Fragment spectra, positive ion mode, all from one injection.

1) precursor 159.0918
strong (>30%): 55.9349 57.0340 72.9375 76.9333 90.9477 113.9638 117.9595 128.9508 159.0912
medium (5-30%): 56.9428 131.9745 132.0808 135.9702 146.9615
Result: Best ion formula, uncertain: C10H11N2+. This spectrum alone may not be enough to confirm it. Much of the strong signal is not assigned to this ion. Eluted at 3.0 min.

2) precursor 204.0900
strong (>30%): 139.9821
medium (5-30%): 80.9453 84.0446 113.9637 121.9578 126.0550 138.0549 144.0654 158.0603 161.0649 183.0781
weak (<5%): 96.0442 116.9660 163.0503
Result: Fragments with one fitting formula: 138.0549 C7H8NO2+, 84.0446 C4H6NO+. Commonly read as 84.0446 (glutamate or glutamine fragment), though other structures fit. No formula scored well. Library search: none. Eluted at 2.5 min.

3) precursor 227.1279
strong (>30%): 76.0395 109.1012 [C8H13+]
medium (5-30%): 67.0546 [C5H7+] 69.0702 [C5H9+] 81.0701 [C6H9+] 84.9597 110.1046 123.1169 [C9H15+] 158.0813 163.9393 168.1021 170.0809 180.1383 227.1255 [C12H19O4+ (precursor)]
Result: Likely formula C12H18O4 ([M+H]+, ion C12H19O4+). Confidence 0.74. Eluted at 2.5 min.

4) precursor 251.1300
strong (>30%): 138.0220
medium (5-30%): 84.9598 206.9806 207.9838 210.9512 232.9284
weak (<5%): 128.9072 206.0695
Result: Candidate ion formulas, none certain: C15H15N4+ (score 0.20, explains 36%). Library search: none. Eluted at 2.4 min.

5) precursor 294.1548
strong (>30%): 86.0965 [C5H12N+] 128.1070 [C7H14NO+] 132.1019 [C6H14NO2+] 174.1126 [C8H16NO3+] 230.1378 [C11H20NO4+] 258.1335 [C12H20NO5+]
medium (5-30%): 84.0444 [C4H6NO+] 84.0811 [C5H10N+] 84.9600 85.0286 [C4H5O2+] 88.0396 [C3H6NO2+] 120.0808 [C8H10N+] 212.1288 [C11H18NO3+] 276.1431 [C12H22NO6+]
Result: Tentatively CC(C)CC(NC(C=O)C(O)C(O)C(O)CO)C(=O)O or a related isomer (C12H23NO7, [M+H]+). Confidence 0.54. Eluted at 0.5 min.
Possible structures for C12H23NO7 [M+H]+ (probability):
CC(C)CC(NC(C=O)C(O)C(O)C(O)CO)C(=O)O 0.54
CC(C)CC(NC1OC(CO)C(O)C(O)C1O)C(=O)O 0.10
none of these 0.36

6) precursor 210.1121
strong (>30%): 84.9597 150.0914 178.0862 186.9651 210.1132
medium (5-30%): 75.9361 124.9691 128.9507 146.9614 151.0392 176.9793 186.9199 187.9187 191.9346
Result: Likely formula C11H15NO3 ([M+H]+, ion C11H16NO3+). Eluted at 1.6 min.

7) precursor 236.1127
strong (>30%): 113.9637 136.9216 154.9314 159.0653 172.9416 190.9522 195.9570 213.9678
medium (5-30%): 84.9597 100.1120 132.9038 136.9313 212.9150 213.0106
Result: Reads as inorganic or metal-containing ion. Confidence 0.80. Eluted at 1.7 min.

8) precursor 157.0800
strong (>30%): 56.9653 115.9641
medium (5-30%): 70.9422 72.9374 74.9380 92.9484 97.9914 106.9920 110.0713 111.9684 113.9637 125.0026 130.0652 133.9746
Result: No formula scored well. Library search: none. Eluted at 0.8 min.

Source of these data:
Organism or sample type: Mus musculus
Mass spectrometer: Q Exactive
This injection: health: healthy; strain: C57BL/6N; extract: methanol-water (4:1); material: serum; method: C18 reverse phase, positive mode, Q Exactive; treatment: control (no sleep deprivation)
Dataset: ONR Primary - plasma
MassIVE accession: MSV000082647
